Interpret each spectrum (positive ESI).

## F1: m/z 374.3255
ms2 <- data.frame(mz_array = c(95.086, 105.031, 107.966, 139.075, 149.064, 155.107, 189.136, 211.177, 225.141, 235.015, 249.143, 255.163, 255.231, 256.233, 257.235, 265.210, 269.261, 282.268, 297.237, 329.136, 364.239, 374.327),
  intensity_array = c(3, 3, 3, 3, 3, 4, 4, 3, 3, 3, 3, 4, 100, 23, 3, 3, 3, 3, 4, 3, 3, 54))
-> C21H44NO4+; most likely C21H44NO4 as [M]+. No structure assigned. This scan alone may not settle the call. Estimated probability 0.75. Retention 331 s.
Possible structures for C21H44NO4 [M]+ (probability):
- bis(2-hydroxyethyl)-methyl-(2-tetradecanoyloxyethyl)azanium, CCCCCCCCCCCCCC(=O)OCC[N+](C)(CCO)CCO (0.42)
- not listed (0.58)
Peak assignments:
- 374.327: C21H44NO4+ (precursor)
- 255.231: C16H31O2+ (C5H13NO2 lost)

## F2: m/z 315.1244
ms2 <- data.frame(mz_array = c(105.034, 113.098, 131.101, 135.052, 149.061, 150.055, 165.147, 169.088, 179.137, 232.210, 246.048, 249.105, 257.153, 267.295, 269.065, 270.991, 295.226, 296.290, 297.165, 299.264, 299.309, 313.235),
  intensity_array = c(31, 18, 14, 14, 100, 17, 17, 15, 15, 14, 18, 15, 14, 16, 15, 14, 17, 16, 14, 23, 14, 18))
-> [M+H]+ of C18H18O5; a weak lead is Diethylene glycol dibenzoate, O=C(OCCOCCOC(=O)c1ccccc1)c1ccccc1 or something close to it. Some main peaks are unassigned, so the spectrum may be mixed. Retention 338 s.

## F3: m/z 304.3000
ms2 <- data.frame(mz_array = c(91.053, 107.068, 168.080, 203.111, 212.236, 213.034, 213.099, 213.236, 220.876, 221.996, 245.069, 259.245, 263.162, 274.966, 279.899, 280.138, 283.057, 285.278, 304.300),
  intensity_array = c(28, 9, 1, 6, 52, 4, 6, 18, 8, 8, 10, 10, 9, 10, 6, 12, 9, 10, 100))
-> Ion formula C21H38N+; adduct and structure open. Retention 347 s.

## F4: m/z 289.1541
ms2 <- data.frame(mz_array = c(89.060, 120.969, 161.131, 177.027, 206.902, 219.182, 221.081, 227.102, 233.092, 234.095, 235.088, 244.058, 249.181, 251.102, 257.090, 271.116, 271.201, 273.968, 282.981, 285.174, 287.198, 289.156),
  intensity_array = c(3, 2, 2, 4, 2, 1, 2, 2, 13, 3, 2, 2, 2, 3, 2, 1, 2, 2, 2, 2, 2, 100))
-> Tentatively Triisobutyl phosphate, CC(C)COP(=O)(OCC(C)C)OCC(C)C (C12H27O4P, [M+Na]+). Retention 348 s.

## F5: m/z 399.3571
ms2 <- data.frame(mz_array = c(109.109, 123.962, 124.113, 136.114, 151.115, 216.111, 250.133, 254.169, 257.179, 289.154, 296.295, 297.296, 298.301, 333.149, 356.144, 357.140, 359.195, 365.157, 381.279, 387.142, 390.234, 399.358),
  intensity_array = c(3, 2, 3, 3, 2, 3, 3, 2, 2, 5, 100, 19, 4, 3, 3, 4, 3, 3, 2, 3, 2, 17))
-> [M+H]+ of C23H46N2O3; a weak lead is pendecamaine, CCCCCCCCCCCCCCCC(=O)NCCC[N+](C)(C)CC(=O)[O-] or something close to it. This scan alone may not settle the call. Estimated probability 0.68. Retention 350 s.
Possible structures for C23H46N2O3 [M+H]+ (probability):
- pendecamaine, CCCCCCCCCCCCCCCC(=O)NCCC[N+](C)(C)CC(=O)[O-] (0.68)
- not listed (0.32)
Peak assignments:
- 399.358: C23H47N2O3+ (precursor)
- 296.295: C19H38NO+ (C4H9NO2 lost)

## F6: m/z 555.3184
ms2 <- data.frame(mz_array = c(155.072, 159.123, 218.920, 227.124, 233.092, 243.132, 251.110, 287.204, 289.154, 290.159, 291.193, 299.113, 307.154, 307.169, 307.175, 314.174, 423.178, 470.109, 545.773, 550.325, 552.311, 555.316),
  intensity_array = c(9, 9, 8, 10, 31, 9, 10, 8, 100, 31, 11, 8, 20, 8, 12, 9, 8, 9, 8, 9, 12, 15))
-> Ion formula probably C24H54NaO8P2+. This scan alone may not settle the call. Estimated probability 0.89. Retention 351 s.
Peak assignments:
- 555.316: C24H54NaO8P2+ (precursor)
- 307.169: C14H28O5P+
- 307.154: C12H30NaO3P2+

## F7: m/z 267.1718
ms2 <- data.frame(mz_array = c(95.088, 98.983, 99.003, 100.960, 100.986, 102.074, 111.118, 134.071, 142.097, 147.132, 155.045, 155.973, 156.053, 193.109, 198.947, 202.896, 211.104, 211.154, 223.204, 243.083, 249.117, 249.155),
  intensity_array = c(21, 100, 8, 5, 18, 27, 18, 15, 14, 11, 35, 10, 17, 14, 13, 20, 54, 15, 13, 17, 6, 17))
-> [M+H]+ of C12H27O4P; a weak lead is Tributyl phosphate, CCCCOP(=O)(OCCCC)OCCCC or something close to it. Retention 353 s.

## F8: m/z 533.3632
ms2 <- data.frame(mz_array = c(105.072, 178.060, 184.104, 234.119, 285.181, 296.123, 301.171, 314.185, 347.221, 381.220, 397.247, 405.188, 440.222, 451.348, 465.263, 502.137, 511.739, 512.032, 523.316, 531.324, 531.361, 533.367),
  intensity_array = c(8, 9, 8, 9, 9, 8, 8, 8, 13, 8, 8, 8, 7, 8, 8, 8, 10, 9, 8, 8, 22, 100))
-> Ion formula C26H54NaO9+; adduct and structure open. Another ion of the same compound would help confirm this. Retention 353 s.

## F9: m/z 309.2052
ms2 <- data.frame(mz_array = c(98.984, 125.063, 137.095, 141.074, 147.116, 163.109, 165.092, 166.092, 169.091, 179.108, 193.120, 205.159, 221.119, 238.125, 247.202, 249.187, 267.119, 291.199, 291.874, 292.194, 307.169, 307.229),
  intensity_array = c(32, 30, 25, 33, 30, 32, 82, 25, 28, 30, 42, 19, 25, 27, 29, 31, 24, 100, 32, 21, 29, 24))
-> Ion formula probably C18H29O4+. Retention 355 s.

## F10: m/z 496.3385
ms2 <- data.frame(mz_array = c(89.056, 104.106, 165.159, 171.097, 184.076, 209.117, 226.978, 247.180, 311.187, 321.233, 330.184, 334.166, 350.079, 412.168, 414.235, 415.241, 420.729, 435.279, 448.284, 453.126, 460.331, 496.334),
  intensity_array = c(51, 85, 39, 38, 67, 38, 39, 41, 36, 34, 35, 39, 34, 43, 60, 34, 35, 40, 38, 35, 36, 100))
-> Ion formula probably C24H51NO7P+. Retention 355 s.

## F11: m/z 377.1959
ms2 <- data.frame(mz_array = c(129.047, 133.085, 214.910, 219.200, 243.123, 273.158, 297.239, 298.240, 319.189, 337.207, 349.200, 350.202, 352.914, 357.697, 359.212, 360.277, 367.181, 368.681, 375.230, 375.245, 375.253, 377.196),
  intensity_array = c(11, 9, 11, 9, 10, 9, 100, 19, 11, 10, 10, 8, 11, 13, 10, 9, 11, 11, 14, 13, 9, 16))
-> Ion formula probably C16H34NaO6S+. This scan alone may not settle the call. Retention 356 s.

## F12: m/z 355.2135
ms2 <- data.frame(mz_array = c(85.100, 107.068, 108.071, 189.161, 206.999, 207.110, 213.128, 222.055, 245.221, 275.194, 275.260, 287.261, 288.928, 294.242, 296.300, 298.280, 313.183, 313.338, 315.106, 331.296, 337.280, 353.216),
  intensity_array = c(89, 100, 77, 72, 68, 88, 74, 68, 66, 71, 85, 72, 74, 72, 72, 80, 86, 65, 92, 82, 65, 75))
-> Ion formula probably C16H35O6S+. This scan alone may not settle the call. Some main peaks are unassigned, so the spectrum may be mixed. Retention 359 s.

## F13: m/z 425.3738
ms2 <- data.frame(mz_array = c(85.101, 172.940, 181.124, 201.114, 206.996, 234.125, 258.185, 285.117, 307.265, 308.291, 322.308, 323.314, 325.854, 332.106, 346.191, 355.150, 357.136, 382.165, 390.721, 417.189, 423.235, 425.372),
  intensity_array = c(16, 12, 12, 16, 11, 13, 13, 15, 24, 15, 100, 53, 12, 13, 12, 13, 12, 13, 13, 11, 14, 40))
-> Ion formula probably C25H49N2O3+. Estimated probability 0.60. Retention 360 s.
Possible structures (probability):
- CCCCCCCCC=CCCCCCCCC(=O)NCCC[N+](C)(C)CC(=O)[O-] as [M+H]+ (0.30)
- CCCCCCCCC=CCCCCCCCC(=O)NCCC[N+](C)(C)CC(=O)O as [M]+ (0.07)
- not listed (0.63)
Peak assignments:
- 425.372: C25H49N2O3+ (precursor)
- 322.308: C21H40NO+ (C4H9NO2 lost)
- 308.291: C20H38NO+ (C5H11NO2 lost)
- 307.265: C20H35O2+ (C5H14N2O lost)
- 181.124: C11H17O2+
- 85.101: C6H13+

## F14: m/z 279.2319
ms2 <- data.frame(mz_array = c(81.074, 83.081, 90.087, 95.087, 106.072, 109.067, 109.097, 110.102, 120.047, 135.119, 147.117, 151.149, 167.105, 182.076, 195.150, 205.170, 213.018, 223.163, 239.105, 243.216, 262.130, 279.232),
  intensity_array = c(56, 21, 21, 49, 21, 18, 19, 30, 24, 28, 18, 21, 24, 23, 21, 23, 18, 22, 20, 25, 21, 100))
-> Ion formula probably C18H31O2+. Some main peaks are unassigned, so the spectrum may be mixed. Retention 362 s.

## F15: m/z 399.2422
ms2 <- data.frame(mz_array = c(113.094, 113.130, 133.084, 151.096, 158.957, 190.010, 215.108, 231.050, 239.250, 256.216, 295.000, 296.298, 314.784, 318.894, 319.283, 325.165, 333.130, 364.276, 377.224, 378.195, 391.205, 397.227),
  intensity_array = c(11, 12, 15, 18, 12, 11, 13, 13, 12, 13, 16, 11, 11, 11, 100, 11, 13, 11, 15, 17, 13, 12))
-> [M+H]+ of C18H38O7S; a weak lead is 2-[2-(2-dodecoxyethoxy)ethoxy]ethyl hydrogen sulfate, CCCCCCCCCCCCOCCOCCOCCOS(=O)(=O)O or something close to it. Retention 363 s.

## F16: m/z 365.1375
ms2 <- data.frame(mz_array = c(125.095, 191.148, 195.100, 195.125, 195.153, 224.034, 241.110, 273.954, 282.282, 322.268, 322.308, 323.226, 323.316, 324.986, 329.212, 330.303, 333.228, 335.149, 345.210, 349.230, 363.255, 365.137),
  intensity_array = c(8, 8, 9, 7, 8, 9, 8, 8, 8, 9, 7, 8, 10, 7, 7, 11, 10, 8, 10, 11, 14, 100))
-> Ion formula probably C20H22NaO5+. Another ion of the same compound would help confirm this. Retention 364 s.

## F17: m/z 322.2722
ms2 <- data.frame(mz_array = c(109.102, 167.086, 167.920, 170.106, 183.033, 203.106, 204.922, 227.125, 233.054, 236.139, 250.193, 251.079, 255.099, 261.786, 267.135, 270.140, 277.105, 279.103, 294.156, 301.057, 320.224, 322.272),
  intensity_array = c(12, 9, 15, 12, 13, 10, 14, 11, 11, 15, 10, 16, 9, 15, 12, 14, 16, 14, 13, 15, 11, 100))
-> Ion formula probably C18H37NNaO2+. Another ion of the same compound would help confirm this. Some main peaks are unassigned, so the spectrum may be mixed. Retention 364 s.

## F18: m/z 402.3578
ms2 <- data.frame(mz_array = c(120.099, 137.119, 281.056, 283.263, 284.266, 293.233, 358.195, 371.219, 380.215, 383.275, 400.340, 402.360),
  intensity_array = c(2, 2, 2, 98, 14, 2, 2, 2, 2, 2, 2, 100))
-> Ion formula probably C23H48NO4+. Estimated probability 0.56. Retention 368 s.
Peak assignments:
- 402.360: C23H48NO4+ (precursor)
- 283.263: C18H35O2+ (C5H13NO2 lost)

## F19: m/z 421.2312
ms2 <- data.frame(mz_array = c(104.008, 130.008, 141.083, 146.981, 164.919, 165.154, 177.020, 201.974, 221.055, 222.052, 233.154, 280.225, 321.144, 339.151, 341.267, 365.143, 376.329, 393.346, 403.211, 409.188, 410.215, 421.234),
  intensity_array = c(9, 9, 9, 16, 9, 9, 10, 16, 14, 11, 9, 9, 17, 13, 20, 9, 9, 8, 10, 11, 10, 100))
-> Tentatively Tri(butoxyethyl)phosphate, CCCCOCCOP(=O)(OCCOCCCC)OCCOCCCC (C18H39O7P, [M+Na]+). Retention 371 s.

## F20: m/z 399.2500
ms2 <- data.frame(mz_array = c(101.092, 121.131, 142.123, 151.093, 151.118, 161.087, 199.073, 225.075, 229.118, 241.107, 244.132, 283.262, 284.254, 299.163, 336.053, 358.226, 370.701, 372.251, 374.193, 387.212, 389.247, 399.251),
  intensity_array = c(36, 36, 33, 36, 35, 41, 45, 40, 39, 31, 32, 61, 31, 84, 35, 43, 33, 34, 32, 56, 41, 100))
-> Ion formula probably C18H40O7P+. This scan alone may not settle the call. Some main peaks are unassigned, so the spectrum may be mixed. Retention 373 s.

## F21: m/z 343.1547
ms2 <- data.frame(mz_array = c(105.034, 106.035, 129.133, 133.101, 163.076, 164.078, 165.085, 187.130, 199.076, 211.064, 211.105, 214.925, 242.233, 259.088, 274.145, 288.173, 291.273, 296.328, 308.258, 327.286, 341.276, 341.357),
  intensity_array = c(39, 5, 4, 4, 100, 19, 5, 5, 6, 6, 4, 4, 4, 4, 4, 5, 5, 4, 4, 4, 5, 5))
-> [M+H]+ of C20H22O5; a weak lead is Di(propylene glycol) dibenzoate, CC(COCC(C)OC(=O)c1ccccc1)OC(=O)c1ccccc1 or something close to it. This scan alone may not settle the call. Estimated probability 0.65. Retention 374 s.
Possible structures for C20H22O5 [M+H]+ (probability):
- Di(propylene glycol) dibenzoate, CC(COCC(C)OC(=O)c1ccccc1)OC(=O)c1ccccc1 (0.44)
- 2-(2-benzoyloxypropoxy)propyl benzoate, CC(COC(=O)c1ccccc1)OCC(C)OC(=O)c1ccccc1 (0.07)
- 3-(3-benzoyloxypropoxy)propyl benzoate, O=C(OCCCOCCCOC(=O)c1ccccc1)c1ccccc1 (0.06)
- not listed (0.43)
Peak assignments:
- 199.076: C13H11O2+ (C7H12O3 lost)
- 163.076: C10H11O2+ (C10H12O3 lost)
- 133.101: C10H13+
- 105.034: C7H5O+

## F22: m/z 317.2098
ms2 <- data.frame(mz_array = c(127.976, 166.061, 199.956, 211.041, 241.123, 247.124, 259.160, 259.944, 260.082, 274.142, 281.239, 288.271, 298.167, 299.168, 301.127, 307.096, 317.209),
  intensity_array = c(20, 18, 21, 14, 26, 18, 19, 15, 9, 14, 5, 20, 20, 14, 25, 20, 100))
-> Ion formula probably C18H30NaO3+. Another ion of the same compound would help confirm this. Some main peaks are unassigned, so the spectrum may be mixed. Retention 375 s.

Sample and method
Organism: Homo sapiens
Instrument: maXis
Run details: time: 4 months after first collection (Time2); extract: ethanol-water (1:1); method: maXis Impact, ESI positive; material: phone surface swab
Title: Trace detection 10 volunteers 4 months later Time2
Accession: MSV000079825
